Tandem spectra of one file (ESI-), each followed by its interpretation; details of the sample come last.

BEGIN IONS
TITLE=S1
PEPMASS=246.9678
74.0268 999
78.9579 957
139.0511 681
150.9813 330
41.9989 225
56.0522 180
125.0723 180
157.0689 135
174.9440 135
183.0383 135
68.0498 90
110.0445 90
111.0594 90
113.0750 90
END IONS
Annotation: Best ion formula, uncertain: C4H8O8PS-. Much of the strong signal is not assigned to this ion. The spectrum may be mixed. Elutes at 7.7 min.

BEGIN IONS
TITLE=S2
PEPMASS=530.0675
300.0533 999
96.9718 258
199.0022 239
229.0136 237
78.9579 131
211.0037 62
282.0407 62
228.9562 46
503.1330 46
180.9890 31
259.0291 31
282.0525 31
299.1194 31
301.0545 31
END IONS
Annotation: Tentative formulas, best first: C13H26NO17P2- (score 0.57, explains 83%). Elutes at 7.7 min.

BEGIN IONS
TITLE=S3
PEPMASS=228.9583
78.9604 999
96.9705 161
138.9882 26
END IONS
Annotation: Likely inorganic or metal-containing ion. The spectrum may be mixed. Elutes at 7.8 min.

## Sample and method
Source: Homo sapiens
MS platform: ABI Sciex 6600 TripleTOF
Preparation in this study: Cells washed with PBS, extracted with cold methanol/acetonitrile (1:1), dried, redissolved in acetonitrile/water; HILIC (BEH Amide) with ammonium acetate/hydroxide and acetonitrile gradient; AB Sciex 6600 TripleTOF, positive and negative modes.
Material: Cultured cells
Genotype: wild type
Strain: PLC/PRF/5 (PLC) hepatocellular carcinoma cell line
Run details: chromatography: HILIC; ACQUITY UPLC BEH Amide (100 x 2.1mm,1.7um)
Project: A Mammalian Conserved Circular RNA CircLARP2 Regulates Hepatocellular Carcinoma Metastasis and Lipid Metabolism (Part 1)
